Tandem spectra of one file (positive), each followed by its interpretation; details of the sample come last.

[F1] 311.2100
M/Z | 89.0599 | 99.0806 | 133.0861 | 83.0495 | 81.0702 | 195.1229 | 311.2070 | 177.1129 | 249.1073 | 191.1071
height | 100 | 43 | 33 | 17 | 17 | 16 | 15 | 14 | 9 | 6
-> Fragments with one fitting formula: 133.0861 C6H13O3+, 99.0806 C6H11O+, 89.0599 C4H9O2+, 83.0495 C5H7O+, 81.0702 C6H9+. Commonly read as 133.0861 (polyethylene glycol unit), 89.0599 (polyethylene glycol unit), though other structures fit. Eluted at 3.9 min.

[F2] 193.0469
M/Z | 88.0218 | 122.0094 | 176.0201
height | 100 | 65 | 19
label | C3H6NS+ | C3H8NS2+ loss of C3H5NO | C6H10NOS2+ loss of NH3
-> Likely (3-amino-3-oxopropyl) N,N-dimethylcarbamodithioate, CN(C)C(=S)SCCC(N)=O (C6H12N2OS2, [M+H]+). Likely class: Carboxylic acids and derivatives. Eluted at 3.9 min.
Candidates for C6H12N2OS2 [M+H]+, with the chance of each: (3-amino-3-oxopropyl) N,N-dimethylcarbamodithioate, CN(C)C(=S)SCCC(N)=O 72%; other 28%

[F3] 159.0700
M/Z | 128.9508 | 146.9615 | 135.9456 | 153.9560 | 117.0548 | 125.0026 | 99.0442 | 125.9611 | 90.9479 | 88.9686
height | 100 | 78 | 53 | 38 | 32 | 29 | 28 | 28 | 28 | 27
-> Reads as inorganic or metal-containing ion. This scan alone may not settle the call. Eluted at 2.4 min.

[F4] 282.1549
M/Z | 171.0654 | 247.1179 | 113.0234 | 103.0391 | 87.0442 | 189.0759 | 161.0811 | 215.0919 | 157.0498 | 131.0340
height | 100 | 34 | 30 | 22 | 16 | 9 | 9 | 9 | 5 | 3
label | C8H11O4+ | C11H19O6+ loss of H2O + NH3 | C5H5O3+ | C4H7O3+ | C4H7O2+ | C8H13O5+ loss of C3H11NO2 | C7H13O4+ | C10H15O5+ loss of CH9NO2 | - | -
-> Ion C11H24NO7+, likely [M+NH4]+ of C11H20O7; structure open. Eluted at 3.5 min.

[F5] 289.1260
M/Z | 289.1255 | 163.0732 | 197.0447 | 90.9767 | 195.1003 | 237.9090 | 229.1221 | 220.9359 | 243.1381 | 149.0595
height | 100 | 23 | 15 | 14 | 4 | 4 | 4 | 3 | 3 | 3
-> Composition C11H22NaO7+; not identified further. Another ion of the same compound would help confirm this. Eluted at 3.4 min.

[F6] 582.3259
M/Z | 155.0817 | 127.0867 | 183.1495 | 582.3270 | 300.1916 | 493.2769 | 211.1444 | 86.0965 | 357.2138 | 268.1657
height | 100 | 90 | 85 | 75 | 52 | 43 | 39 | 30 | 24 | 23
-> Fragments with one fitting formula: 155.0817 C7H11N2O2+, 127.0867 C6H11N2O+, 86.0965 C5H12N+. Commonly read as 86.0965 (leucine or isoleucine immonium), though other structures fit. Eluted at 3.7 min.

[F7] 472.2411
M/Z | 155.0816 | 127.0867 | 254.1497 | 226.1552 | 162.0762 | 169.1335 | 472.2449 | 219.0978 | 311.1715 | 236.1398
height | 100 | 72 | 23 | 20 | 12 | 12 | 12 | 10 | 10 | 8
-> Fragments with one fitting formula: 169.1335 C9H17N2O+, 162.0762 C6H12NO4+, 155.0816 C7H11N2O2+, 127.0867 C6H11N2O+. Tentative formulas, best first: C20H34N5O8+ 0.13. Eluted at 3.1 min.

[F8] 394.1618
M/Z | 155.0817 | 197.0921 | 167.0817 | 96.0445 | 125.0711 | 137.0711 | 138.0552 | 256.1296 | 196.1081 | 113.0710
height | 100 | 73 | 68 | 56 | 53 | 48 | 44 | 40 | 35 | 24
label | C7H11N2O2+ | C9H13N2O3+ | C8H11N2O2+ | C5H6NO+ | C6H9N2O+ | C7H9N2O+ | C7H8NO2+ | C11H18N3O4+ | C9H14N3O2+ | C5H9N2O+
-> Best ion formula, uncertain: C18H24N3O7+. Eluted at 3.3 min.

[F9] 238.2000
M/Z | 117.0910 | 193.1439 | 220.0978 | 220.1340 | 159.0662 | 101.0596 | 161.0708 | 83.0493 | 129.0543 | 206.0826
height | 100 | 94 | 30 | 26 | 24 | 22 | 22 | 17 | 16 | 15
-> Unknown. Eluted at 3.3 min.

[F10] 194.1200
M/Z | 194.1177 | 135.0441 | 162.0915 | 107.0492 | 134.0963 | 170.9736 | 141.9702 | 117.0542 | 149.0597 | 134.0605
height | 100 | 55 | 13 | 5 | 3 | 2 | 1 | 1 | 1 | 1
label | precursor | C8H7O2+ loss of C3H9N | C10H12NO+ loss of CH4O | C7H7O+ loss of C4H9NO | C9H12N+ loss of C2H4O2 | - | - | - | - | -
-> Ion C11H16NO2+, likely [M+H]+ of C11H15NO2; structure open. Eluted at 2.5 min.
Candidates for C11H15NO2 [M+H]+, with the chance of each: 1,3-Benzodioxolylbutanamine, CCC(N)Cc1ccc2c(c1)OCO2 4%; CNC(C)Cc1cccc(C(=O)O)c1 (in silico) 3%; 2-phenyl-2-(propan-2-ylamino)acetic acid, CC(C)NC(C(=O)O)c1ccccc1 3%; other 90%

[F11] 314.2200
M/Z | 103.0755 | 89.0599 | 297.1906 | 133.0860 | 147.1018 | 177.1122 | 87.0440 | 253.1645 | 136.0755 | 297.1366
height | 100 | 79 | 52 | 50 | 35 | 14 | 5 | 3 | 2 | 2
label | C5H11O2+ | C4H9O2+ | C13H29O7+ loss of NH3 | C6H13O3+ | C7H15O3+ | - | C4H7O2+ | - | - | -
-> Best ion formula, uncertain: C13H32NO7+. Eluted at 3.6 min.
Candidates for C13H28O7 [M+NH4]+, with the chance of each: hexaethylene glycol monomethyl ether, COCCOCCOCCOCCOCCOCCO 20%; other 80%

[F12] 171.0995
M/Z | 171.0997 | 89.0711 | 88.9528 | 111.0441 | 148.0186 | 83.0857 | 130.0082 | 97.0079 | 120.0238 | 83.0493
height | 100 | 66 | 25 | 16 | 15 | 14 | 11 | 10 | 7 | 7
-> Composition C7H16NaO3+; not identified further. Another ion of the same compound would help confirm this. Eluted at 3.1 min.

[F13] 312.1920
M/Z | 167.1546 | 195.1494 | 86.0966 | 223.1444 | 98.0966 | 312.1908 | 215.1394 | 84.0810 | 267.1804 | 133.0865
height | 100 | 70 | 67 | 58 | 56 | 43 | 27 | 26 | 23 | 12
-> Tentative formulas, best first: C15H26N3O4+ 0.71. Top candidate: [M+H]+ of C15H25N3O4. Under C15H26N3O4+: assigned ions: 223.1444 C12H19N2O2+, 215.1394 C10H19N2O3+, 195.1494 C11H19N2O+, 167.1546 C10H19N2+, 98.0966 C6H12N+, 86.0966 C5H12N+, 84.0810 C5H10N+. Eluted at 3.5 min.

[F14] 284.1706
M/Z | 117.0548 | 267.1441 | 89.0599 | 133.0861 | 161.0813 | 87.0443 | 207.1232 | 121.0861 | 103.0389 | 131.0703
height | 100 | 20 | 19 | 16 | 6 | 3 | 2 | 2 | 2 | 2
label | C5H9O3+ | C11H23O7+ loss of NH3 | C4H9O2+ | C6H13O3+ | - | - | - | - | - | -
-> [M+NH4]+ of C11H22O7; best candidate, uncertain: COC(=O)COCCOCCOCCOCCO. Likely class: Carboxylic acids and derivatives. Eluted at 3.3 min.
Candidates for C11H22O7 [M+NH4]+, with the chance of each: COC(=O)COCCOCCOCCOCCO 69%; other 31%

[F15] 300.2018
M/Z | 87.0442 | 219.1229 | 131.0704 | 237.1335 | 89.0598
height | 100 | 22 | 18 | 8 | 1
label | C4H7O2+ | C10H19O5+ loss of C2H11NO2 | C6H11O3+ | C10H21O6+ loss of C2H9NO | -
-> [M+NH4]+ of C12H26O7; best candidate, uncertain: Hexaethylene glycol, OCCOCCOCCOCCOCCOCCO. Eluted at 3.7 min.
Candidates for C12H26O7 [M+NH4]+, with the chance of each: Hexaethylene glycol, OCCOCCOCCOCCOCCOCCO 61%; other 39%

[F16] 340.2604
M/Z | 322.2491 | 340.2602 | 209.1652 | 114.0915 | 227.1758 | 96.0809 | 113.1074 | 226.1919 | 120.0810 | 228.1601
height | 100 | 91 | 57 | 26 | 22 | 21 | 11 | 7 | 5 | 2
label | C18H32N3O2+ loss of H2O | precursor | C12H21N2O+ | C6H12NO+ | C12H23N2O2+ | C6H10N+ | C6H13N2+ | C12H24N3O+ | C8H10N+ | -
-> Likely O=C1CCCCCNC(=O)CCCCCNC(=O)CCCCCN1 (C18H33N3O3, [M+H]+). Likely class: Lactams. Eluted at 3.7 min.
Candidates for C18H33N3O3 [M+H]+, with the chance of each: O=C1CCCCCNC(=O)CCCCCNC(=O)CCCCCN1 75%; other 25%

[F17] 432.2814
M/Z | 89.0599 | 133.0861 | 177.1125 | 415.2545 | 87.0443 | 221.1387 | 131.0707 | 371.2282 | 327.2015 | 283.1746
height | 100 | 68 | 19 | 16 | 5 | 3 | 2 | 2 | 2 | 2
label | C4H9O2+ (*CCOCCO) | C6H13O3+ (*CCOCCOCCO) | C8H17O4+ (*CCOCCOCCOCCO) | C18H39O10+ loss of NH3 | C4H7O2+ | - | - | - | - | -
-> Likely Nonaethylene glycol, OCCOCCOCCOCCOCCOCCOCCOCCOCCO (C18H38O10, [M+NH4]+). Likely class: Organooxygen compounds. Eluted at 3.8 min.
Candidates for C18H38O10 [M+NH4]+, with the chance of each: Nonaethylene glycol, OCCOCCOCCOCCOCCOCCOCCOCCOCCO 88%; other 12%

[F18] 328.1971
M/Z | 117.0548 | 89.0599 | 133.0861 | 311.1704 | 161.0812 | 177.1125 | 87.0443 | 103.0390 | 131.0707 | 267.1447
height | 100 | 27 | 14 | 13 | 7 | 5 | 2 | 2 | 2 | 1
label | C5H9O3+ | C4H9O2+ (*CCOCCO) | C6H13O3+ (*CCOCCOCCO) | C13H27O8+ loss of NH3 | C7H13O4+ | C8H17O4+ (*CCOCCOCCOCCO) | - | - | - | -
-> Likely COC(=O)COCCOCCOCCOCCOCCO (C13H26O8, [M+NH4]+). Likely class: Carboxylic acids and derivatives. Eluted at 3.7 min.
Candidates for C13H26O8 [M+NH4]+, with the chance of each: COC(=O)COCCOCCOCCOCCOCCO 73%; other 27%

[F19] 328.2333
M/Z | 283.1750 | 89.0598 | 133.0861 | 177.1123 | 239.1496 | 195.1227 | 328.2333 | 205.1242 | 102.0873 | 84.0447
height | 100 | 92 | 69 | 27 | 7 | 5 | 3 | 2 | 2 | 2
label | C12H27O7+ loss of C2H7N | C4H9O2+ | C6H13O3+ | C8H17O4+ | C10H23O6+ loss of C4H11NO | C8H19O5+ | precursor | - | - | -
-> [M+NH4]+ of C14H30O7; best candidate, uncertain: CCOCCOCCOCCOCCOCCOCCO. Likely class: Organooxygen compounds. Eluted at 2.8 min.
Candidates for C14H30O7 [M+NH4]+, with the chance of each: CCOCCOCCOCCOCCOCCOCCO 63%; other 37%

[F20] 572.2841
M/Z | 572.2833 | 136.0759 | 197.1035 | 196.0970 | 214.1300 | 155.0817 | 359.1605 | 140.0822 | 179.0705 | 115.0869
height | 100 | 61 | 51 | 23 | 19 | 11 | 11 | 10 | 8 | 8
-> Fragments with one fitting formula: 155.0817 C7H11N2O2+, 140.0822 C6H10N3O+, 136.0759 C8H10NO+, 115.0869 C5H11N2O+. Commonly read as 136.0759 (tyrosine immonium), though other structures fit. Eluted at 3.4 min.

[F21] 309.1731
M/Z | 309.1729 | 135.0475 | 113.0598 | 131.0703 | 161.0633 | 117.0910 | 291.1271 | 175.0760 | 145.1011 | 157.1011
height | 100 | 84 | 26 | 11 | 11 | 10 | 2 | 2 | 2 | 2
label | precursor | C5H11O2S+ | C6H9O2+ | C6H11O3+ | C7H13O2S+ | C6H13O2+ | - | - | - | -
-> Best ion formula, uncertain: C14H29O5S+. Eluted at 3.2 min.

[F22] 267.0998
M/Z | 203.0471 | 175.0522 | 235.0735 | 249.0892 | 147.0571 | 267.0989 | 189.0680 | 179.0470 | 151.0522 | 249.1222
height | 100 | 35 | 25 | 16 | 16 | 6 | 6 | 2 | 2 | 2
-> Neutral losses: H2O to 249.0892, CH4O to 235.0735. Tentative formulas, best first: C10H20O6P+ 0.73; C15H16NaO3+ 0.15; C12H20KO4+ 0.10. Top candidate: [M+H]+ of C10H19O6P. Under C10H20O6P+: assigned ions: 249.0892 C10H18O5P+, 235.0735 C9H16O5P+, 203.0471 C8H12O4P+, 189.0680 C8H14O3P+, 175.0522 C7H12O3P+. Eluted at 4.0 min.

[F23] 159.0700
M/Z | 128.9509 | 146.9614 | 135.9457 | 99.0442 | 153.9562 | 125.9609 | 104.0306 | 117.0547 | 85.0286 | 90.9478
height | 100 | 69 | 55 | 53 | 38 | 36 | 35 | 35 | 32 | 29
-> Reads as inorganic or metal-containing ion. This scan alone may not settle the call. Eluted at 3.3 min.

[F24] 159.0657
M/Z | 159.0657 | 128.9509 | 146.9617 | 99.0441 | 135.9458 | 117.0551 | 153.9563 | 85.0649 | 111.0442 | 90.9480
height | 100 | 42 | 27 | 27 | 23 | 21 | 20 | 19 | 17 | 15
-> Ion C7H11O4+, likely [M+H]+ of C7H10O4; structure open. Eluted at 3.9 min.

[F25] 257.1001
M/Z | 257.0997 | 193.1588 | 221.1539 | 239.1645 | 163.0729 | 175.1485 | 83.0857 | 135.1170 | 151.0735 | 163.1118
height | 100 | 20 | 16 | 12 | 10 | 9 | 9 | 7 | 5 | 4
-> Composition C10H18NaO6+; not identified further. Another ion of the same compound would help confirm this. Eluted at 3.8 min.

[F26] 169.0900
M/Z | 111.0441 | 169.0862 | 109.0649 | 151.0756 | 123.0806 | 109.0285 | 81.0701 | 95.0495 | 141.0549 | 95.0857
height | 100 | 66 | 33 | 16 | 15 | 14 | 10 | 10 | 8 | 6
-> No annotation. Eluted at 3.3 min.

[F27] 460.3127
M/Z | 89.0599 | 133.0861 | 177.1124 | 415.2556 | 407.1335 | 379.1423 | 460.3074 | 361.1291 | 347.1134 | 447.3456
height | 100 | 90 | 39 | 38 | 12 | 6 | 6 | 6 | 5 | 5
label | C4H9O2+ | C6H13O3+ | C8H17O4+ | C18H39O10+ loss of C2H7N | - | - | precursor | - | - | -
-> [M+NH4]+ of C20H42O10; best candidate, uncertain: PEG-10EO, CCOCCOCCOCCOCCOCCOCCOCCOCCOCCO. Likely class: Organooxygen compounds. Eluted at 3.8 min.
Candidates for C20H42O10 [M+NH4]+, with the chance of each: PEG-10EO, CCOCCOCCOCCOCCOCCOCCOCCOCCOCCO 52%; other 48%

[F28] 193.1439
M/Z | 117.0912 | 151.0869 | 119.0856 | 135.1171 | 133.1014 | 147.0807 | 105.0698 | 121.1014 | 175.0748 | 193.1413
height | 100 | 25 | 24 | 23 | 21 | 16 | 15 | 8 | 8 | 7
label | C6H13O2+ loss of C3H8O2 | - | - | - | - | - | C8H9+ loss of CH12O4 | C9H13+ loss of H8O4 | - | -
-> Ion C9H21O4+, likely [M+H]+ of C9H20O4; structure open. Eluted at 3.5 min.

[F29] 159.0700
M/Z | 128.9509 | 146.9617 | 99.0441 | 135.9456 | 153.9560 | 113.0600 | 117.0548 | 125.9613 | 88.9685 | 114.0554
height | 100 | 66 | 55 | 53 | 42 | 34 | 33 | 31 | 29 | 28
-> Reads as inorganic or metal-containing ion. This scan alone may not settle the call. Eluted at 3.8 min.

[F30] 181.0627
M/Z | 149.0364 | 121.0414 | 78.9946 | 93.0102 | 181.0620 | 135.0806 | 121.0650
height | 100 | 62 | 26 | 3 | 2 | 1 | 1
label | C5H10O3P+ loss of CH4O | - | - | - | precursor | - | -
-> Best ion formula, uncertain: C6H14O4P+. Eluted at 3.0 min.

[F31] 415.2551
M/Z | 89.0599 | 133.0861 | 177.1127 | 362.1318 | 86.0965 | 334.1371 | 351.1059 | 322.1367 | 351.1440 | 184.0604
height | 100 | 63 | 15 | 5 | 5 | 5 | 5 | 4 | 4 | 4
label | C4H9O2+ (*CCOCCO) | C6H13O3+ (*CCOCCOCCO) | C8H17O4+ (*CCOCCOCCOCCO) | - | - | - | - | - | - | -
-> Likely Nonaethylene glycol, OCCOCCOCCOCCOCCOCCOCCOCCOCCO (C18H38O10, [M+H]+). This scan alone may not settle the call. Eluted at 3.8 min.
Candidates for C18H38O10 [M+H]+, with the chance of each: Nonaethylene glycol, OCCOCCOCCOCCOCCOCCOCCOCCOCCO 77%; other 23%

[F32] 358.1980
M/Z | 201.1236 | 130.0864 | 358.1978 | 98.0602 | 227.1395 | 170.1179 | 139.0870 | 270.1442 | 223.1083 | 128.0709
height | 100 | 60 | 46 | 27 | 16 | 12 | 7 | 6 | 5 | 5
label | C9H17N2O3+ | C6H12NO2+ | precursor | C5H8NO+ | C11H19N2O3+ | C9H16NO2+ | C7H11N2O+ | - | C11H15N2O3+ | C6H10NO2+
-> Best ion formula, uncertain: C16H28N3O6+. Eluted at 2.7 min.

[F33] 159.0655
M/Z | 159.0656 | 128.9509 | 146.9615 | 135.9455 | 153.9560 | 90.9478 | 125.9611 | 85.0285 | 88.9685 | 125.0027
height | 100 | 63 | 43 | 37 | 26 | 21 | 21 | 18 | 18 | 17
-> Reads as inorganic or metal-containing ion. Eluted at 2.7 min.

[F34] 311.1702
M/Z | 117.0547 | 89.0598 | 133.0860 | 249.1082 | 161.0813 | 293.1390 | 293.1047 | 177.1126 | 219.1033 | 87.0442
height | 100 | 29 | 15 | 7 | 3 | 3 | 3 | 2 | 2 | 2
label | C5H9O3+ | C4H9O2+ | C6H13O3+ | - | - | - | - | - | - | -
-> [M+H]+ of C13H26O8; best candidate, uncertain: COC(=O)COCCOCCOCCOCCOCCO. Likely class: Carboxylic acids and derivatives. Eluted at 3.8 min.
Candidates for C13H26O8 [M+H]+, with the chance of each: COC(=O)COCCOCCOCCOCCOCCO 60%; other 40%

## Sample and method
Source given for the study: environmental samples
Mass spectrometer: Q Exactive
Run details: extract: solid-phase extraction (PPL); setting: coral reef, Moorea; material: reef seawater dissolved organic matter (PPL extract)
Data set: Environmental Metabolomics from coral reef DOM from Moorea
